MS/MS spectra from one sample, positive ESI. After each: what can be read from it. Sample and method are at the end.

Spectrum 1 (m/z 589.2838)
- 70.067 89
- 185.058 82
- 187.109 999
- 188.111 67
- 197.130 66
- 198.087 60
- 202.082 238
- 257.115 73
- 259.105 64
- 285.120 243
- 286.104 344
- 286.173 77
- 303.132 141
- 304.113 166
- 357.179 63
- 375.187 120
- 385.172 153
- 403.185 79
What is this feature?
Assigned ions: 385.172 C15H29O11+, 286.104 C11H16N3O6+, 187.109 C8H15N2O3+. Tentative composition C24H41N6O11+. (p = 0.55). Elutes at 1.5 min.

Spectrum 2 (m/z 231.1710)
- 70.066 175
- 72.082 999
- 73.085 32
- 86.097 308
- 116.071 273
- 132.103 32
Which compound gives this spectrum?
Assigned ions: 116.071 C5H10NO2+, 86.097 C5H12N+, 70.066 C4H8N+. Likely formula C11H22N2O3 ([M+H]+, ion C11H23N2O3+). Much of the strong signal is not assigned to this ion. Elutes at 1.6 min.

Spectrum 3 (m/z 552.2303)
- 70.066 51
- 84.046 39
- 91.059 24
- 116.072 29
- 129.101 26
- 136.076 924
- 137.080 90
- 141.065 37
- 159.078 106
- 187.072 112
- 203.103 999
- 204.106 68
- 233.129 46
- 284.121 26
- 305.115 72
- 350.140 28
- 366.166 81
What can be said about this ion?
Fragment formulas: 203.103 C8H15N2O4+, 187.072 C7H11N2O4+, 136.076 C8H10NO+. Tentatively CC(NC(=O)C(N)CC(=O)O)C(=O)NC(Cc1ccc(O)cc1)C(=O)N1CCCC1C(=O)NC(CO)C(=O)O or a related isomer (C24H33N5O10, [M+H]+). Likely class: Polypeptides. (p = 0.51). Elutes at 1.6 min.
Candidates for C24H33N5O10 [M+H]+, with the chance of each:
  0.24 CC(NC(=O)C(N)CC(=O)O)C(=O)NC(Cc1ccc(O)cc1)C(=O)N1CCCC1C(=O)NC(CO)C(=O)O
  0.03 NCC(=O)NC(CCC(=O)O)C(=O)NC(Cc1ccc(O)cc1)C(=O)N1CCCC1C(=O)NC(CO)C(=O)O (in silico)
  0.73 none of these

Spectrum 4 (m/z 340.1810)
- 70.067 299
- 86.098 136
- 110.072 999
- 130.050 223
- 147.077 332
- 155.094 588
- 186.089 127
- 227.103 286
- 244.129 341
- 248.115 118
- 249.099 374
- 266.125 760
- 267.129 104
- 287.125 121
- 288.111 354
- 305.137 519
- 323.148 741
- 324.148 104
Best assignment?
Low-mass fragments fit 155.094 C6H11N4O+, 130.050 C5H8NO3+, 110.072 C5H8N3+. Often a marker: 110.072 (histidine immonium); isomers are possible. Elutes at 1.7 min.

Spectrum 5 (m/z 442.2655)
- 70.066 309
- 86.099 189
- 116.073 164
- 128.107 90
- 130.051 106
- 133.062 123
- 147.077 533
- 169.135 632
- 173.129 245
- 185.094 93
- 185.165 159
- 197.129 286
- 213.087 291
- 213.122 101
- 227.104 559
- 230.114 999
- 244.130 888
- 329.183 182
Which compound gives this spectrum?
Low-mass fragments fit 173.129 C8H17N2O2+, 147.077 C5H11N2O3+, 130.051 C5H8NO3+, 70.066 C4H8N+. Often a marker: 70.066 (proline immonium); isomers are possible. Elutes at 2.0 min.

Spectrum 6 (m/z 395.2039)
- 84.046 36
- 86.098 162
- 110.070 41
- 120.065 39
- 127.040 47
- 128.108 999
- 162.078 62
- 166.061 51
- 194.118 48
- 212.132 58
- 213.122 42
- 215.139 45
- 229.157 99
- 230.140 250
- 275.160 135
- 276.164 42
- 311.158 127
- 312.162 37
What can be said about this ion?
Low-mass fragments fit 166.061 C7H8N3O2+, 128.108 C7H14NO+. Elutes at 2.1 min.

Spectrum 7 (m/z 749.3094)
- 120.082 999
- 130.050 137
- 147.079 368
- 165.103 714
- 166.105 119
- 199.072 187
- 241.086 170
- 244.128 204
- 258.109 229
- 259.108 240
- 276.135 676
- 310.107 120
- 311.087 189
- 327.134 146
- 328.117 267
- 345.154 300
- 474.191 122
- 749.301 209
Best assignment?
Assigned ions: 165.103 C9H13N2O+, 120.082 C8H10N+. Likely formula C32H44N8O13 ([M+H]+, ion C32H45N8O13+). (p = 0.85). Elutes at 2.2 min.
Candidates, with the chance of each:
  0.16 C=C(NC(=O)C(CCC(N)=O)NC(=O)C(N)Cc1ccccc1)C(=O)NC(CCC(=O)O)C(=O)NC(CCC(=O)O)C(=O)NC(CCC(N)=O)C(=O)O as [M+H]+ (in silico)
  0.10 NC(=O)CCC(NC(=O)C(CCC(=O)O)NC(=O)C(CCC(=O)O)NC(=O)C(CO)NC(=O)C(CCC(N)=O)NC(=O)C(N)Cc1ccccc1)C(=O)O as [M+H-H2O]+
  0.74 none of these

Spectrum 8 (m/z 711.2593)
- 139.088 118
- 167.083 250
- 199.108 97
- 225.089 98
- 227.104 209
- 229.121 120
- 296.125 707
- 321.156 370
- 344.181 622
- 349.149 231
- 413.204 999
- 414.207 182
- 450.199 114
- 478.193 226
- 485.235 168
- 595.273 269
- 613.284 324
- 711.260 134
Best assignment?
Precursor loses H3PO4 to 613.284. Low-mass fragments fit 167.083 C8H11N2O2+, 139.088 C7H11N2O+. Elutes at 2.3 min.

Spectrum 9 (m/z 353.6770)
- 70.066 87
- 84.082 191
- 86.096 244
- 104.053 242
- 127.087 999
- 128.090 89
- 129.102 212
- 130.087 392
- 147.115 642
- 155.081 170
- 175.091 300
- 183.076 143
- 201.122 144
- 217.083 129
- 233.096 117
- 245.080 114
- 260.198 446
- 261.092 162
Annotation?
Low-mass fragments fit 86.096 C5H12N+, 84.082 C5H10N+, 70.066 C4H8N+. Often a marker: 86.096 (leucine or isoleucine immonium), 84.082 (lysine or pipecolate immonium); isomers are possible. Elutes at 2.3 min.

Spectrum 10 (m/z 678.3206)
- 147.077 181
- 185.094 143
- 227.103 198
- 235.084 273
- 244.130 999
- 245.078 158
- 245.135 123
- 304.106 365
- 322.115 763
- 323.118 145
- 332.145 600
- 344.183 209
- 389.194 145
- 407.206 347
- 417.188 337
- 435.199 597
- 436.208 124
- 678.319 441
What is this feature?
Fragment formulas: 244.130 C10H18N3O4+, 235.084 C10H11N4O3+. Tentative composition C29H44N9O10+. (p = 0.61). Elutes at 2.3 min.

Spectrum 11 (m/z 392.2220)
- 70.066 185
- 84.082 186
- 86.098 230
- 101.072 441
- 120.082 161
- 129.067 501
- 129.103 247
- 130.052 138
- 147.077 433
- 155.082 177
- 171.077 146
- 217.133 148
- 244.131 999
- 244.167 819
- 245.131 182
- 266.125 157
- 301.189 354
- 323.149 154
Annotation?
Low-mass fragments fit 155.082 C7H11N2O2+, 147.077 C5H11N2O3+, 129.103 C6H13N2O+, 129.067 C5H9N2O2+, 101.072 C4H9N2O+. Tentative formulas, best first: C17H34N3O5S+ (68% of fragment height). Elutes at 2.3 min.

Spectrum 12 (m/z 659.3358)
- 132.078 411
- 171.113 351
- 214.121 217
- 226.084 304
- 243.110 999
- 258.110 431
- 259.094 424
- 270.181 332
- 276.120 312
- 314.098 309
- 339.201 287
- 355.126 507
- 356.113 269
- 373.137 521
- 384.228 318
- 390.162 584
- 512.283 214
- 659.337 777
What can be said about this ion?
Likely formula C27H46N8O11 ([M+H]+, ion C27H47N8O11+). (p = 0.87). Elutes at 2.4 min.
Candidates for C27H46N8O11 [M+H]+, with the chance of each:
  0.16 CCC(C)C(N)C(=O)NCC(=O)NC(C(=O)NC(CC(N)=O)C(=O)NC(CCC(N)=O)C(=O)NC(CCC(=O)O)C(=O)O)C(C)C (in silico)
  0.84 none of these

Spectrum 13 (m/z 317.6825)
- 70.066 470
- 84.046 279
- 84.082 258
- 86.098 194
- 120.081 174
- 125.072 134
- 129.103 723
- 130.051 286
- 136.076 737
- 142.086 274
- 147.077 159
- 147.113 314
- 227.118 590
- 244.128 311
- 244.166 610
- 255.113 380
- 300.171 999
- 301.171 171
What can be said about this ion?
Unknown. Elutes at 2.4 min.

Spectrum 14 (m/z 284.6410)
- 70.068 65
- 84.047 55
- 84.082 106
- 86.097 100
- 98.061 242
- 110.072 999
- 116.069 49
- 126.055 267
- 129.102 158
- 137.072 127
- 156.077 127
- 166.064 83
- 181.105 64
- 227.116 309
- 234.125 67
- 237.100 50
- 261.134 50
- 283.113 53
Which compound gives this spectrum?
Low-mass fragments fit 84.082 C5H10N+. Elutes at 2.4 min.

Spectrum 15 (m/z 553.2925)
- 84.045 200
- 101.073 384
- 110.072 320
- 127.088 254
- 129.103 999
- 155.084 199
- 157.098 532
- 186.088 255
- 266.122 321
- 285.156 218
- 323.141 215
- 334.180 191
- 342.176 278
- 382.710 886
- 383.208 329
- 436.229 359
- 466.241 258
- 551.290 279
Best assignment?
Tentative composition C24H39N8O7+. The selected precursor is its M+2 isotope peak. (p = 0.63). Elutes at 2.4 min.

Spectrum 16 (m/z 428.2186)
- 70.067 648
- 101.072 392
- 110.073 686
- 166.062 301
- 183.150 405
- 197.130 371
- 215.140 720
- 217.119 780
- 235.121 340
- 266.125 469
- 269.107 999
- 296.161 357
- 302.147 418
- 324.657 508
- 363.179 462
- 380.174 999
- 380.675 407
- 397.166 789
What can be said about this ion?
Low-mass fragments fit 101.072 C4H9N2O+. Tentative formulas, best first: C23H30N3O5+ (67% of fragment height). Elutes at 2.5 min.

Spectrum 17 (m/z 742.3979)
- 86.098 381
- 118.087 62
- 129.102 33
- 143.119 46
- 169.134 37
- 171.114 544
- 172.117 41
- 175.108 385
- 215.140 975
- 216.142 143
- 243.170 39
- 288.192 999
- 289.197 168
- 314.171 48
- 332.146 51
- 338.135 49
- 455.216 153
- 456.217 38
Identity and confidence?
Low-mass fragments fit 171.114 C8H15N2O2+, 118.087 C5H12NO2+. Elutes at 2.5 min.

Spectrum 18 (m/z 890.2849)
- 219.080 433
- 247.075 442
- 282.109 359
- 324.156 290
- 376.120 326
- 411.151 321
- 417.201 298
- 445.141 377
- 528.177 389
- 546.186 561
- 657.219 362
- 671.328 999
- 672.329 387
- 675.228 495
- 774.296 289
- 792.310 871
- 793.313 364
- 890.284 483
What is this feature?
Precursor loses H3PO4 to 792.310. Elutes at 2.6 min.

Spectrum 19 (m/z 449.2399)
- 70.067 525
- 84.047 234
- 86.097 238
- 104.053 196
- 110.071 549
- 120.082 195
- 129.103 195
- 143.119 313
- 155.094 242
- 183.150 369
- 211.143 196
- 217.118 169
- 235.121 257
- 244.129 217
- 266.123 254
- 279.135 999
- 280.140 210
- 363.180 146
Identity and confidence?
Likely formula C22H32N4O6 ([M+H]+, ion C22H33N4O6+). A better scan would help confirm this. (p = 0.73). Elutes at 2.6 min.

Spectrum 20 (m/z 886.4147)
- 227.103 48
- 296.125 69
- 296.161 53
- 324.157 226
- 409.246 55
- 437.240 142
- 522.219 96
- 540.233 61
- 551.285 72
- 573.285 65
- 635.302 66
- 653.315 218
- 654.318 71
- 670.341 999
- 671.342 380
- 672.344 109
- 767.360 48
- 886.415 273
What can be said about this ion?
Fragments: 767.360 C33H51N8O13+, 296.125 C13H18N3O5+, 227.103 C10H15N2O4+. Likely formula C37H59N9O16 ([M+H]+, ion C37H60N9O16+). (p = 0.80). Elutes at 2.6 min.

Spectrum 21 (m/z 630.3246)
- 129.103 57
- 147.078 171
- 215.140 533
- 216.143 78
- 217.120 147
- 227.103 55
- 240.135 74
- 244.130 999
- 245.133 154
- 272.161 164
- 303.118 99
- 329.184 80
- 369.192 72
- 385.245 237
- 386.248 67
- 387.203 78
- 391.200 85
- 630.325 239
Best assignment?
Fragment formulas: 272.161 C12H22N3O4+, 244.130 C10H18N3O4+, 215.140 C10H19N2O3+, 147.078 C5H11N2O3+. Likely formula C30H43N7O8 ([M+H]+, ion C30H44N7O8+). (p = 0.89). Elutes at 2.6 min.
Candidates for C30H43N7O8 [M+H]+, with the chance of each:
  0.20 NCCCCC(NC(=O)C1CCC(=O)N1)C(=O)NC(Cc1ccccc1)C(=O)N1CCCC1C(=O)NC(CCC(N)=O)C(=O)O (in silico)
  0.80 none of these

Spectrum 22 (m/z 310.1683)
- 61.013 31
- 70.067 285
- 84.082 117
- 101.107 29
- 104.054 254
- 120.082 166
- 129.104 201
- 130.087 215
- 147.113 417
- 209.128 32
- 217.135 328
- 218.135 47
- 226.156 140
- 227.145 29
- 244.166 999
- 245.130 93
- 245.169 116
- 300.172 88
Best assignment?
Low-mass fragments fit 130.087 C6H12NO2+, 129.104 C6H13N2O+, 120.082 C8H10N+. Often a marker: 120.082 (phenylalanine immonium); isomers are possible. Elutes at 2.7 min.

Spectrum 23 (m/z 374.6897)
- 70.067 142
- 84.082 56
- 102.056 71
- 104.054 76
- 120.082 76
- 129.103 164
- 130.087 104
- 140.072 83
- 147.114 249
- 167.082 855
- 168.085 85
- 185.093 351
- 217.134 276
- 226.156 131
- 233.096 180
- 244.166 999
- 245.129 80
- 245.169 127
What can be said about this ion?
Low-mass fragments fit 147.114 C6H15N2O2+, 140.072 C7H10NO2+, 130.087 C6H12NO2+, 120.082 C8H10N+, 102.056 C4H8NO2+. Elutes at 2.8 min.

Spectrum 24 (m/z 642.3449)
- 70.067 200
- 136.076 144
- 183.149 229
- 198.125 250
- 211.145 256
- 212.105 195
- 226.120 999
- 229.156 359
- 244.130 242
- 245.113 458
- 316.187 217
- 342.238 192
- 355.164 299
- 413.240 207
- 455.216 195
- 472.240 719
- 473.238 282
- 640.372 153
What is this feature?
Likely formula C28H47N7O10 ([M+H]+, ion C28H48N7O10+). A better scan would help confirm this. (p = 0.88). Elutes at 2.8 min.

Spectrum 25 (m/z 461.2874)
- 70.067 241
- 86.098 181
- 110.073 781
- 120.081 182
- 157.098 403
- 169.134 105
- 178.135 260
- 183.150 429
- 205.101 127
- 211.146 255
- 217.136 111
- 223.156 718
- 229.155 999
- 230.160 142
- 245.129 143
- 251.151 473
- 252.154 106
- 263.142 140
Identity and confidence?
Low-mass fragments fit 120.081 C8H10N+. Often a marker: 120.081 (phenylalanine immonium); isomers are possible. Elutes at 2.9 min.

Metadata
Species: Escherichia coli
Instrument: impact HD
Strain: BL21
Extract: methanol-water (4:1)
Title: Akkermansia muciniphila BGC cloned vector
Tags: Gut microbiome, Akkermansia muciniphila
